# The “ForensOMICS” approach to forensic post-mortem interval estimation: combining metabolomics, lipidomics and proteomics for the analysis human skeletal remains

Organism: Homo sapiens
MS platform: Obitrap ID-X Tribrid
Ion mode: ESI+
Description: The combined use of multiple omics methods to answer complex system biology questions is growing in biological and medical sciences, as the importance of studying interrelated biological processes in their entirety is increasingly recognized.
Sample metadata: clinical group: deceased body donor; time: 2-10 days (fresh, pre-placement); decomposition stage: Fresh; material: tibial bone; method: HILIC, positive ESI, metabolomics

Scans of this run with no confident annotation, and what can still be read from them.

{"Id": "S1", "RtSeconds": 505, "Pepmass": 126.0545, "Ce": 35, "msms": [[53.038, 12, "C4H5+"], [54.034, 7, "C3H4N+"], [56.049, 8, "C3H6N+"], [56.964, 18], [71.012, 7, "C3H3O2+"], [80.049, 8, "C5H6N+"], [81.033, 9, "C5H5O+"], [84.959, 19], [108.044, 8, "C6H6NO+"], [126.054, 100, "C6H8NO2+ (precursor)"]]}
Annotation: C6H8NO2+; most likely C6H7NO2 as [M+H]+. No structure assigned.
Structure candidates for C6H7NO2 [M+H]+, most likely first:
7-methyl-4H-1,4-oxazepin-5-one, CC1=CC(=O)NC=CO1 (9%)
2-methyl-4H-1,4-oxazepin-5-one, CC1=CNC(=O)C=CO1 (6%)
Cc1occc(=O)c1N (in silico) (4%)
2-methyl-1,4-oxazepin-6-ol, CC1=CN=CC(O)=CO1 (3%)
Cc1c(N)occc1=O (in silico) (3%)
not listed (75%)

{"Id": "S2", "RtSeconds": 505, "Pepmass": 342.2127, "Ce": 35, "msms": [[70.065, 100, "C4H8N+"], [80.974, 21], [84.120, 22], [169.133, 41, "C9H17N2O+"], [197.128, 29, "C10H17N2O2+"]]}
Annotation: C15H28N5O4+; most likely C15H27N5O4 as [M+H]+. No structure assigned.
Structure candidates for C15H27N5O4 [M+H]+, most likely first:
CCCC(NC(=O)C1CCCN1)C(=O)NC(CCC(N)=O)C(N)=O (in silico) (17%)
not listed (83%)

{"Id": "S3", "RtSeconds": 505, "Pepmass": 132.1012, "Ce": 35, "Z": "1+", "msms": [[69.069, 23, "C5H9+"], [86.096, 100, "C5H12N+"]]}
Annotation: Likely Isoleucine, CCC(C)C(N)C(=O)O or a close isomer (C6H13NO2, [M+H]+). Class: Carboxylic acids and derivatives.
Structure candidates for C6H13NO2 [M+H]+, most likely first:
Isoleucine, CCC(C)C(N)C(=O)O (83%)
not listed (17%)

{"Id": "S4", "RtSeconds": 506, "Pepmass": 202.1540, "Ce": 35, "msms": [[55.035, 51], [72.080, 78, "C4H10N+"], [84.080, 75, "C5H10N+"], [86.060, 100, "C4H8NO+"], [102.876, 71], [126.091, 75, "C7H12NO+"], [142.132, 51], [144.101, 77, "C7H14NO2+"]]}
Annotation: Ion formula probably C9H20N3O2+. Class: Carboxylic acids and derivatives. The spectrum may be mixed.

{"Id": "S5", "RtSeconds": 506, "Pepmass": 229.1537, "Ce": 35, "Z": "1+", "msms": [[58.065, 6, "C3H8N+"], [59.072, 2], [60.080, 6, "C3H10N+"], [70.065, 43, "C4H8N+"], [96.080, 3, "C6H10N+"], [114.054, 2, "C5H8NO2+"], [125.105, 3], [142.085, 30, "C7H12NO2+"], [185.214, 2], [229.154, 100, "C11H21N2O3+ (precursor)"]]}
Annotation: Tentatively Tmap, CC(C(=O)N1CCCC1C(=O)[O-])[N+](C)(C)C (C11H21N2O3, [M]+).
Structure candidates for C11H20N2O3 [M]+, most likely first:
Tmap, CC(C(=O)N1CCCC1C(=O)[O-])[N+](C)(C)C (68%)
not listed (32%)

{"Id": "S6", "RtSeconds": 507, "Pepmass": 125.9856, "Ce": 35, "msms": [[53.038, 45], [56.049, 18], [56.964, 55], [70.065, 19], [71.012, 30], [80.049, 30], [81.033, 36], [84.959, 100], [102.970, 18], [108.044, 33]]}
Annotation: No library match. No formula scored well. The spectrum may be mixed.

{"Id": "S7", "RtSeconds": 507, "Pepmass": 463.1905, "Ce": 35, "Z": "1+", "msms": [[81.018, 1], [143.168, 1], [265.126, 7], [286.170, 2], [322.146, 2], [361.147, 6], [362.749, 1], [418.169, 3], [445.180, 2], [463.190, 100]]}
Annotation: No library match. No formula scored well. Mass differences fit H2O to 445.180, CH3NO to 418.169.

{"Id": "S8", "RtSeconds": 508, "Pepmass": 126.0544, "Ce": 35, "msms": [[53.038, 8, "C4H5+"], [56.964, 13], [70.065, 3, "C4H8N+"], [71.012, 6, "C3H3O2+"], [80.049, 9, "C5H6N+"], [81.033, 11, "C5H5O+"], [84.959, 21], [102.970, 4], [108.044, 7, "C6H6NO+"], [126.054, 100, "C6H8NO2+ (precursor)"]]}
Annotation: C6H8NO2+; most likely C6H7NO2 as [M+H]+. No structure assigned.
Structure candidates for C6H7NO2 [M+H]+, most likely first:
7-methyl-4H-1,4-oxazepin-5-one, CC1=CC(=O)NC=CO1 (9%)
2-methyl-4H-1,4-oxazepin-5-one, CC1=CNC(=O)C=CO1 (6%)
Cc1occc(=O)c1N (in silico) (4%)
2-methyl-1,4-oxazepin-6-ol, CC1=CN=CC(O)=CO1 (3%)
Cc1c(N)occc1=O (in silico) (3%)
not listed (75%)

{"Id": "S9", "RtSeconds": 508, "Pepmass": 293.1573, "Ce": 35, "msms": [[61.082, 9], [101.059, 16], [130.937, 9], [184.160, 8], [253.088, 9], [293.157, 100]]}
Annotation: Composition C12H22N4NaO3+; not identified further. Another ion of the same compound would help confirm this.

{"Id": "S10", "RtSeconds": 508, "Pepmass": 132.1015, "Ce": 35, "msms": [[69.069, 19, "C5H9+"], [86.096, 100, "C5H12N+"]]}
Annotation: Tentatively Leucine, CC(C)CC(N)C(=O)O or a related isomer (C6H13NO2, [M+H]+). Class: Carboxylic acids and derivatives.
Structure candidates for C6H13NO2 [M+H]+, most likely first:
Leucine, CC(C)CC(N)C(=O)O (55%)
Isoleucine, CCC(C)C(N)C(=O)O (9%)
not listed (36%)

{"Id": "S11", "RtSeconds": 509, "Pepmass": 229.1537, "Ce": 35, "Z": "1+", "msms": [[58.065, 7, "C3H8N+"], [60.080, 6, "C3H10N+"], [70.065, 45, "C4H8N+"], [85.896, 2], [114.054, 4, "C5H8NO2+"], [124.075, 4, "C7H10NO+"], [142.086, 43, "C7H12NO2+"], [149.876, 2], [170.020, 2], [229.154, 100, "C11H21N2O3+ (precursor)"]]}
Annotation: Tentatively Tmap, CC(C(=O)N1CCCC1C(=O)[O-])[N+](C)(C)C (C11H21N2O3, [M]+). Class: Carboxylic acids and derivatives.
Structure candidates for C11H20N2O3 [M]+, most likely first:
Tmap, CC(C(=O)N1CCCC1C(=O)[O-])[N+](C)(C)C (70%)
not listed (30%)

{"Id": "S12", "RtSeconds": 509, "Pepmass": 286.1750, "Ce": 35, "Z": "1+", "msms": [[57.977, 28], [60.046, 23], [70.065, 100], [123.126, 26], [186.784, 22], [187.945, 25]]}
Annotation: Composition C13H24N3O4+; not identified further. A better scan would help confirm this.

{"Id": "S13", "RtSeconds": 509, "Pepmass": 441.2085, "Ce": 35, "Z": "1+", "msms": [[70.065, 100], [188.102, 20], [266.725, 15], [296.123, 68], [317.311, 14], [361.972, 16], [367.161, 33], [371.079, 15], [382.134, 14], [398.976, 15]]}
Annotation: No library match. Ranked ion formulas (unconfirmed): C16H34N4O8P+, score 0.12. Mass differences fit C3H9N to 382.134.

{"Id": "S14", "RtSeconds": 510, "Pepmass": 354.2130, "Ce": 35, "Z": "1+", "msms": [[70.065, 80, "C4H8N+"], [72.080, 24, "C4H10N+"], [127.086, 70, "C6H11N2O+"], [129.102, 100, "C6H13N2O+"], [155.081, 46, "C7H11N2O2+"], [183.113, 12, "C9H15N2O2+"], [245.033, 11], [258.894, 13], [336.203, 13], [354.212, 22, "C16H28N5O4+ (precursor)"]]}
Annotation: Ion formula probably C16H28N5O4+. Another ion of the same compound would help confirm this.

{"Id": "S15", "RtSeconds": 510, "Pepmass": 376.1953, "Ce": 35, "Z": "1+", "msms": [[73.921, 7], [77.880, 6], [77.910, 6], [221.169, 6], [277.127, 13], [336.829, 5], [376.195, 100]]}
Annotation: Ion formula probably C16H27N5NaO4+. Another ion of the same compound would help confirm this.
